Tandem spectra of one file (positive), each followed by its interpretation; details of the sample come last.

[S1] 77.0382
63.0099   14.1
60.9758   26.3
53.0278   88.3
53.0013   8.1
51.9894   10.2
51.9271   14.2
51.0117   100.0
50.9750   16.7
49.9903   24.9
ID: Ion formula C6H5+; adduct and structure open. May be an in-source fragment. tR 0.6 min.

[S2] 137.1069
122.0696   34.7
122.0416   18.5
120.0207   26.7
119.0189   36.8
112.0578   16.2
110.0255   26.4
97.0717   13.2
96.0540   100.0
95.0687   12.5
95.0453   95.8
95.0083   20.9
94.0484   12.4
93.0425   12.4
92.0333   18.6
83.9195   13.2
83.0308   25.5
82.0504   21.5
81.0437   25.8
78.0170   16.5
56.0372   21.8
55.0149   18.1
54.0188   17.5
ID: Ion formula probably C8H13N2+. tR 0.5 min.

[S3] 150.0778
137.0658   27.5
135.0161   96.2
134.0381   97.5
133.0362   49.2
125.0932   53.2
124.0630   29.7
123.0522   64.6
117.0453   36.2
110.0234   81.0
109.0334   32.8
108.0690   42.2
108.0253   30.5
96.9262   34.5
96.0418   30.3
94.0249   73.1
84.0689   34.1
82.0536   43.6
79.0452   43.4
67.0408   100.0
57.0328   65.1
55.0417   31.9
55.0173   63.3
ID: Ion formula probably C6H8N5+. This scan alone may not settle the call. tR 0.5 min.

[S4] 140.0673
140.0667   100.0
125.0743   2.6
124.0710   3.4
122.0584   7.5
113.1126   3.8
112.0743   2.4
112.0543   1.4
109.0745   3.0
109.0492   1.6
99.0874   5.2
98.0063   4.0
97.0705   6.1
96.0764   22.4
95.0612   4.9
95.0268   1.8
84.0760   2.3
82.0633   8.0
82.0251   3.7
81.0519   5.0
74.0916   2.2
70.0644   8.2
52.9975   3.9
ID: Ion formula probably C5H11NNaO2+. This scan alone may not settle the call. tR 0.4 min.

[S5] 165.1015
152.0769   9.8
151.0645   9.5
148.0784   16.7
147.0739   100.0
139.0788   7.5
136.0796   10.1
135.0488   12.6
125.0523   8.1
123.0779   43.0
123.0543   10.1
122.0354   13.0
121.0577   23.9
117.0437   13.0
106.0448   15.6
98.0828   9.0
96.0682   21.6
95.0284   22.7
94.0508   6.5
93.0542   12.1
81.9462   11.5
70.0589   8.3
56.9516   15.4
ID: Ion formula probably C9H13N2O+. This scan alone may not settle the call. tR 0.5 min.

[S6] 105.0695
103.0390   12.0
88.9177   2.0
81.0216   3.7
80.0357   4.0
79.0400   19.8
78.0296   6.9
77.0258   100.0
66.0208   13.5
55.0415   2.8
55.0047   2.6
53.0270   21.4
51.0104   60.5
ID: Ion formula probably C8H9+. This scan alone may not settle the call. Some main peaks are unassigned, so the spectrum may be mixed. tR 0.6 min.

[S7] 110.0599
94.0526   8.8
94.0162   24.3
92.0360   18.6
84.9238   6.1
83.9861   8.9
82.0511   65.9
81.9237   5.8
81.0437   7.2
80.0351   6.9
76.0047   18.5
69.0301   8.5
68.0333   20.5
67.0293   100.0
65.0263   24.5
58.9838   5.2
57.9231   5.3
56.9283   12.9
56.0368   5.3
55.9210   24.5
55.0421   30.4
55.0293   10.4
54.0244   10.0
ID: Likely formula C6H7NO ([M+H]+, ion C6H8NO+). tR 0.6 min.

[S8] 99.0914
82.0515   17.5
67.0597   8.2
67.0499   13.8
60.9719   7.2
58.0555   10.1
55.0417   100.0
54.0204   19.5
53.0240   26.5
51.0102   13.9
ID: Likely formula C5H10N2 ([M+H]+, ion C5H11N2+). tR 0.4 min.

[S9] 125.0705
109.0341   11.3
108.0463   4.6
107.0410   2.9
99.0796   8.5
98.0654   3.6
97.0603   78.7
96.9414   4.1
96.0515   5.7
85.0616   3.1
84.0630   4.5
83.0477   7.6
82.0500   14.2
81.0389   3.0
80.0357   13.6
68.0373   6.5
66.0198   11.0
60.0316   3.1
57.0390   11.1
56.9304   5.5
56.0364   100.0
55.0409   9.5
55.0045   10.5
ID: Likely formula C6H8N2O ([M+H]+, ion C6H9N2O+). tR 0.7 min.
Structure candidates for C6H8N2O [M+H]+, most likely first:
  2-methoxy-3-methylpyrazine, COc1nccnc1C (18%)
  3-oxa-6,7-diazatricyclo[3.2.2.02,4]non-6-ene, C1CC2N=NC1C1OC21 (4%)
  other (78%)
Peak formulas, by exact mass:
  83.0477 = C5H7O+ (loss of CH2N2)

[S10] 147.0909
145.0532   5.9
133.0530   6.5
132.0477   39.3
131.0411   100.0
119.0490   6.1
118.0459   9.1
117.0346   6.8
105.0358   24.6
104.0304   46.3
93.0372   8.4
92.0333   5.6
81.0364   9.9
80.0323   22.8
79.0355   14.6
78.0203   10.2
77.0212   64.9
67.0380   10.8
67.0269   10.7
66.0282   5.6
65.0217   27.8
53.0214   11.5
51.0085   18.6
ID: Ion formula probably C9H11N2+. This scan alone may not settle the call. Some main peaks are unassigned, so the spectrum may be mixed. tR 0.8 min.

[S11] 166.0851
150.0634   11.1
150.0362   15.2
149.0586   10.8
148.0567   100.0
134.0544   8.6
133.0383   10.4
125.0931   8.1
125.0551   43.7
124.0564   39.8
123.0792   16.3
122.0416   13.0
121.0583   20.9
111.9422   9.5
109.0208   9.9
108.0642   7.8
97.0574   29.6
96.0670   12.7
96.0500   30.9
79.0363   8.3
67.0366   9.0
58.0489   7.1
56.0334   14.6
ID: Ion formula probably C9H12NO2+. Some main peaks are unassigned, so the spectrum may be mixed. tR 0.8 min.

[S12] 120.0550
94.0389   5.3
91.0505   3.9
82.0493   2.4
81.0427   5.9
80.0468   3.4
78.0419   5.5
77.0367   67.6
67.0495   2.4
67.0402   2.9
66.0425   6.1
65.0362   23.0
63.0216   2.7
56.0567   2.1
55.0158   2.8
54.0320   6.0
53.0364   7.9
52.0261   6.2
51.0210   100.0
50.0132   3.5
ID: Ion formula probably C6H6N3+. This scan alone may not settle the call. Some main peaks are unassigned, so the spectrum may be mixed. tR 0.4 min.

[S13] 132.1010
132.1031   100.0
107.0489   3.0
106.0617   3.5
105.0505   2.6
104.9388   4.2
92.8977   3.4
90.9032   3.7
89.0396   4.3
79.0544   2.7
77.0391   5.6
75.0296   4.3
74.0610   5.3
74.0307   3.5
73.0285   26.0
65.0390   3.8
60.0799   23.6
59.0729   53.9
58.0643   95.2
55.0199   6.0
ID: Precursor loses C3H9N to 73.0285. Tentative formulas, best first: C6H14NO2+, score 0.62. Under C6H14NO2+: fragment formulas: 74.0610 C3H8NO+, 73.0285 C3H5O2+, 65.0390 C5H5+, 60.0799 C3H10N+, 58.0643 C3H8N+. tR 0.3 min.

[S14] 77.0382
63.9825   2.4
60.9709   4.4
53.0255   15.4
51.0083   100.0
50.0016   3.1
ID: Ion formula probably C6H5+. This scan alone may not settle the call. tR 0.8 min.

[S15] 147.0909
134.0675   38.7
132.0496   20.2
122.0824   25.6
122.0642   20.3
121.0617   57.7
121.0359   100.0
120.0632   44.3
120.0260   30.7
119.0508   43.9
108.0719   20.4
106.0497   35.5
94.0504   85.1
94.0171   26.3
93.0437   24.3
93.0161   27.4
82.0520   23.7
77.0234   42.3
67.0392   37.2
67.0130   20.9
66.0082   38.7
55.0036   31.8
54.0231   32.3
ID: Ion formula probably C9H11N2+. This scan alone may not settle the call. Some main peaks are unassigned, so the spectrum may be mixed. tR 0.5 min.

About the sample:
Species: Antarctic bacteria
Acquired on: Agilent QTOF
Preparation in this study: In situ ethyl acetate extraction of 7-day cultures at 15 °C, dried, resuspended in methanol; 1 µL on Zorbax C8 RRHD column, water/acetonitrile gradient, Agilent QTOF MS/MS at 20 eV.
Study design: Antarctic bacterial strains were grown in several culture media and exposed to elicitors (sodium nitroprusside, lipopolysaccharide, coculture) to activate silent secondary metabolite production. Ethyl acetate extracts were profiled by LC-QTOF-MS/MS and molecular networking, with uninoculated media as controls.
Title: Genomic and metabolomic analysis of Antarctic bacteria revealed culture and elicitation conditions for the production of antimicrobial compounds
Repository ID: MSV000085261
